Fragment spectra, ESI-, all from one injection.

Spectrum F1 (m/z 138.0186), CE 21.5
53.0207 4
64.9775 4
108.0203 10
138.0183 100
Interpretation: Likely inorganic or metal-containing ion. A better scan would help confirm this. RT = 170 s

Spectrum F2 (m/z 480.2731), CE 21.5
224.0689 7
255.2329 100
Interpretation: C22H43NO8P-; most likely C22H44NO8P as [M-H]-. No structure assigned. Class: Glycerophospholipids. RT = 170 s.
Structure candidates for C22H44NO8P [M-H]-, most likely first: CCCCCCCCCCCCCCCC(=O)OCC(COP(=O)(O)OCCN)OC=O (in silico) 0.10; 1,2-diheptanoyl-glycero-3-phosphocholine, CCCCCCC(=O)OCC(COP(=O)([O-])OCC[N+](C)(C)C)OC(=O)CCCCCC 0.09; none of these 0.81
Peak formulas, by exact mass: 255.2329 C16H31O2-; 224.0689 C7H15NO5P-

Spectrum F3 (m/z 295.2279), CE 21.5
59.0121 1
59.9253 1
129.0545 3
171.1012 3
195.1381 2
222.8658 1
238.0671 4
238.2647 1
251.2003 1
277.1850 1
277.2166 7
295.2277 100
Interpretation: Composition C18H31O3-; not identified further. RT = 171 s

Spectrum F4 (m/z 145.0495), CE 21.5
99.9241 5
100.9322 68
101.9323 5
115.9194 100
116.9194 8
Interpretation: Likely inorganic or metal-containing ion. The spectrum may be mixed. RT = 171 s

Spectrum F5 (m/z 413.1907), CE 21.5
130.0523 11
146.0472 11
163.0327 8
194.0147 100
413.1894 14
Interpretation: Ion formula probably C23H29N2O3S-. RT = 172 s.
Peak formulas, by exact mass: 413.1894 C23H29N2O3S- (precursor); 194.0147 C8H6N2O2S-•; 163.0327 C8H7N2S-

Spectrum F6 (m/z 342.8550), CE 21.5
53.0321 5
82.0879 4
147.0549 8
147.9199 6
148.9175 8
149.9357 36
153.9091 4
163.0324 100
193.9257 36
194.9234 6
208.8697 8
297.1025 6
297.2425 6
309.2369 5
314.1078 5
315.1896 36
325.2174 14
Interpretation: Likely inorganic or metal-containing ion. A better scan would help confirm this. RT = 172 s

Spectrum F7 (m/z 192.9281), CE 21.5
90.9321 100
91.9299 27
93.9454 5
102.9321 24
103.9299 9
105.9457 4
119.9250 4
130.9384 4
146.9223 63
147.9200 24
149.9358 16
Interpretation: Likely inorganic or metal-containing ion. RT = 173 s

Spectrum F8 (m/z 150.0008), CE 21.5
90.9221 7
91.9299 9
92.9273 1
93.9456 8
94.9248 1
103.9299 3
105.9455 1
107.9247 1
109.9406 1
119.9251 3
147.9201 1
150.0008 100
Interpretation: Likely inorganic or metal-containing ion. RT = 173 s

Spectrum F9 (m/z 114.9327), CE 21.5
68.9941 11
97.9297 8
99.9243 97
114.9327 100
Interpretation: Likely inorganic or metal-containing ion. A better scan would help confirm this. RT = 173 s

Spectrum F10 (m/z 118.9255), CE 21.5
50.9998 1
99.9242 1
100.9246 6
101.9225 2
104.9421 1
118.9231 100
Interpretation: Likely inorganic or metal-containing ion. RT = 173 s

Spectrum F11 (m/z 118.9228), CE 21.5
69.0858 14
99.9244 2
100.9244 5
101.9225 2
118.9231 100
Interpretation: Likely inorganic or metal-containing ion. A better scan would help confirm this. RT = 174 s

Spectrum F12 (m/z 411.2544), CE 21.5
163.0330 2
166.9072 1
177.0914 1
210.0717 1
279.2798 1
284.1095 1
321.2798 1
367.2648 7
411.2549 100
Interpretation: Ion formula probably C26H35O4-. RT = 174 s.
Structure candidates for C26H36O4 [M-H]-, most likely first: CC(C)C1=CC23CCC4C(C)(C(=O)O)CCCC4(C)C2CC1C1C(=O)CCC(=O)C13 0.14; none of these 0.86
Peak formulas, by exact mass: 411.2549 C26H35O4- (precursor); 367.2648 C25H35O2- (loss of CO2); 177.0914 C11H13O2-

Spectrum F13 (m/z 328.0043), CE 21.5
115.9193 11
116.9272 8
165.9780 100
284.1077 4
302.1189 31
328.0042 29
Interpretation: Likely inorganic or metal-containing ion. RT = 175 s

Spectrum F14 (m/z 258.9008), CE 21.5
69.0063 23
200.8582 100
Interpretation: Likely inorganic or metal-containing ion. A better scan would help confirm this. RT = 176 s

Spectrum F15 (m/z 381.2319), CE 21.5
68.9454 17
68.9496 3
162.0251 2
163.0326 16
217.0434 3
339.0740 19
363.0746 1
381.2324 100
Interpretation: Ion formula probably C18H37O6S-. Another ion of the same compound would help confirm this. RT = 176 s

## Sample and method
Species: Solanum lycopersicum
MS platform: Thermo Q Exactive Plus Orbitrap
Method: C30 reversed phase, negative mode
Strain: Moneymaker
Extract: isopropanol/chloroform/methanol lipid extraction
Treatment: control (no waterlogging)
Material: roots
Run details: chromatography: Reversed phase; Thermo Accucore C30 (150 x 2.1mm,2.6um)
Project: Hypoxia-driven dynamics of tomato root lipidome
